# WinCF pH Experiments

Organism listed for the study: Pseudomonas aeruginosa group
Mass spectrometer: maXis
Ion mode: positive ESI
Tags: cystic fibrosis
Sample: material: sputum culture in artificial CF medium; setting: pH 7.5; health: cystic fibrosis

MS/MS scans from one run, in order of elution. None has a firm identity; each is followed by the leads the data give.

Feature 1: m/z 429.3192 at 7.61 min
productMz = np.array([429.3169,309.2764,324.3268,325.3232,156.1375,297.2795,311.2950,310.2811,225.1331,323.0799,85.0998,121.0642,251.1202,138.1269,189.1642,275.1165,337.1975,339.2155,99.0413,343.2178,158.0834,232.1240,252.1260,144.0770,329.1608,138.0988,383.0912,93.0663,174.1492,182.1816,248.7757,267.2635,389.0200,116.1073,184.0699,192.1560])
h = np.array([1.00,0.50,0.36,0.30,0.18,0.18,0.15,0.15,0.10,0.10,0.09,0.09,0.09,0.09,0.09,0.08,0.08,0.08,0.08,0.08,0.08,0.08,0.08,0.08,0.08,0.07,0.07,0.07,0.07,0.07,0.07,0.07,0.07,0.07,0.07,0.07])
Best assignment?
Small ions: 174.1492 C9H20NO2+, 138.1269 C9H16N+, 116.1073 C6H14NO+. No formula scored well. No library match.

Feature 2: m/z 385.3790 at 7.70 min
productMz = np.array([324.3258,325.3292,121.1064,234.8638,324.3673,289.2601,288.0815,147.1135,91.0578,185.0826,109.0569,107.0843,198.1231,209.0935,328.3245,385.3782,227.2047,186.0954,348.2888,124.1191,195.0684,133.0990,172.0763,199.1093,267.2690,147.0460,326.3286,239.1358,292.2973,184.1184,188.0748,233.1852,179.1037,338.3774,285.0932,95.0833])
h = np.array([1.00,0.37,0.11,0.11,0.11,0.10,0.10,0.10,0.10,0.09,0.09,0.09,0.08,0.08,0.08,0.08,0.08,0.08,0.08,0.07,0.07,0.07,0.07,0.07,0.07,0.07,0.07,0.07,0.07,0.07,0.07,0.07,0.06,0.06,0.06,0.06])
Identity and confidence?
Tentative composition C23H49N2O2+.
Peak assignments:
147.1135 C6H15N2O2+
267.2690 C18H35O+
324.3258 C21H42NO+ (loss of C2H7NO)
385.3782 C23H49N2O2+ precursor
Ranked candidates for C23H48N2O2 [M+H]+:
N,N-dimethyl-3-(octadecanoylamino)propan-1-amine oxide, CCCCCCCCCCCCCCCCCC(=O)NCCC[N+](C)(C)[O-] 0.20
other 0.80

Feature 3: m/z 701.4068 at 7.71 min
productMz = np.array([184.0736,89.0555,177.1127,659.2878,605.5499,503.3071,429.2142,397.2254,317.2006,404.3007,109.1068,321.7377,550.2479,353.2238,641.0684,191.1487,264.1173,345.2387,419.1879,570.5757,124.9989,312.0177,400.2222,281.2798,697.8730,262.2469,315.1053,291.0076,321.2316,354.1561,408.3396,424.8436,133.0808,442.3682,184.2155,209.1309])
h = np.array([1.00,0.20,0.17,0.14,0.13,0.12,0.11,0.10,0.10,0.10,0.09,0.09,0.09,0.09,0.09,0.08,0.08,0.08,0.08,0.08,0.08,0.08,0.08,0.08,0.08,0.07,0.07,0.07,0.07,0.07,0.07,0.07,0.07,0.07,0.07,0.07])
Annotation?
Ranked ion formulas (unconfirmed): C42H52F3N4O2+ (score 0.36, explains 63%). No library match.

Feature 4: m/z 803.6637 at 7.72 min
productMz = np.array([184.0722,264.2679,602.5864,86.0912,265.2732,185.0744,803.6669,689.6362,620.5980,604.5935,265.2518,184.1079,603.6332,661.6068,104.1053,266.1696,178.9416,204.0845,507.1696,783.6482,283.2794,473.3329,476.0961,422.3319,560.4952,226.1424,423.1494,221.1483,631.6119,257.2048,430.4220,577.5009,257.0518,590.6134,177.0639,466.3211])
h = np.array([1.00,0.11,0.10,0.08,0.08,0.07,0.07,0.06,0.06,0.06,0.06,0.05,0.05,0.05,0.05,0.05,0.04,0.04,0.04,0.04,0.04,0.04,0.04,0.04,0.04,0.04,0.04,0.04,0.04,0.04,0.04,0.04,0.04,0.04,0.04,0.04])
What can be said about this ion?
Tentative composition C45H92N2O7P+.
Peak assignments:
184.0722 C5H15NO4P+
226.1424 C12H20NO3+
264.2679 C18H34N+
265.2518 C18H33O+
473.3329 C21H50N2O7P+
602.5864 C40H76NO2+
620.5980 C40H78NO3+
803.6669 C45H92N2O7P+ precursor

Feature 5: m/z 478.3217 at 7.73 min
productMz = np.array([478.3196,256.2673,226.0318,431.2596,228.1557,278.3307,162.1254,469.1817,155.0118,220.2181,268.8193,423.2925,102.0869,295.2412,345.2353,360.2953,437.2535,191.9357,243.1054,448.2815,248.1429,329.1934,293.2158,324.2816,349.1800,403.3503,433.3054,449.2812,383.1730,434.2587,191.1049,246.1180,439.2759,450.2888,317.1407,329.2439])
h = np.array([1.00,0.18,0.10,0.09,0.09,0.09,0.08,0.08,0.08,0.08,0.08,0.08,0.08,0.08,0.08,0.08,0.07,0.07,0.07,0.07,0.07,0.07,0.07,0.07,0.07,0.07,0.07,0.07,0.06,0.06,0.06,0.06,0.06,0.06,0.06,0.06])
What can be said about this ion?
Tentative composition C33H40N3+. This scan alone may not settle the call.

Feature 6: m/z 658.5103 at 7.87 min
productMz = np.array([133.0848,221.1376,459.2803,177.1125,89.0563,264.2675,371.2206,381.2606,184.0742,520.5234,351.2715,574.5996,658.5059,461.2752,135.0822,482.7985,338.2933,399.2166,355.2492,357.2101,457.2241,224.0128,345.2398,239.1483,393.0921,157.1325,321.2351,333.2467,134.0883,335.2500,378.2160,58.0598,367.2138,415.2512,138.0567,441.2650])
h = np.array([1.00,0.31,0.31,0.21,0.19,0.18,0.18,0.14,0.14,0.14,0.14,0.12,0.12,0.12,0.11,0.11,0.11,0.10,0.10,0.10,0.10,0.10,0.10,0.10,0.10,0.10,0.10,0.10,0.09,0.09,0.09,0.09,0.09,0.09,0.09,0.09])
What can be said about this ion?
Tentative composition C33H72NO11+.
Peak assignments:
133.0848 C6H13O3+
177.1125 C8H17O4+
184.0742 C12H10NO+
221.1376 C10H21O5+
239.1483 C10H23O6+
264.2675 C18H34N+
345.2398 C22H33O3+
351.2715 C18H39O6+
355.2492 C20H35O5+
357.2101 C15H33O9+
415.2512 C18H39O10+
459.2803 C20H43O11+
658.5059 C33H72NO11+ precursor
Ranked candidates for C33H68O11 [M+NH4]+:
C13-Alcohol-10-ethoxylate, CCCCCCCCCCCCCOCCOCCOCCOCCOCCOCCOCCOCCOCCOCCO 0.18
CCCCCCCOCCOCCOCCOCCOCC(O)COCCOCCOCCOCCOCCCCCCC 0.03
other 0.79

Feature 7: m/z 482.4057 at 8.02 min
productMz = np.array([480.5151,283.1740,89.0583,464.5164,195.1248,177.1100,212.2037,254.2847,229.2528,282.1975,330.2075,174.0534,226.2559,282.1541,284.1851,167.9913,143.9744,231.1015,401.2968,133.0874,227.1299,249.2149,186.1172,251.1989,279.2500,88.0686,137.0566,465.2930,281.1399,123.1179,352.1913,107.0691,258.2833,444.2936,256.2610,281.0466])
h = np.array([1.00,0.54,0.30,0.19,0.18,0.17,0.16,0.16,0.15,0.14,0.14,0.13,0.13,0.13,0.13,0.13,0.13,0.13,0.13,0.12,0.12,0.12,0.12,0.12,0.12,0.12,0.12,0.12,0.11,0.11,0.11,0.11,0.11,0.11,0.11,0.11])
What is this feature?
Tentative composition C25H56NO7+. The call may need more than this one scan. Some main peaks are unassigned, so the spectrum may be mixed.

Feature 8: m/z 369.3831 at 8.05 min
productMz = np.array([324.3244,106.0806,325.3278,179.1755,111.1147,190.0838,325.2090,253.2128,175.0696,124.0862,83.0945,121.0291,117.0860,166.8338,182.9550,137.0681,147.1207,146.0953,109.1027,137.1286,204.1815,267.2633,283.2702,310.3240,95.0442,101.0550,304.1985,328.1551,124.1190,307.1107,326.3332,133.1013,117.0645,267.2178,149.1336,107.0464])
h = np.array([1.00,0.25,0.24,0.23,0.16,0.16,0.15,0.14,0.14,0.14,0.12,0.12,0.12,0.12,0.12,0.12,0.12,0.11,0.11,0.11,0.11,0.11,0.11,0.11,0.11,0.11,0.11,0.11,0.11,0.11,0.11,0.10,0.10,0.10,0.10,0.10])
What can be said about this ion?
Tentative composition C23H49N2O+. Some main peaks are unassigned, so the spectrum may be mixed.
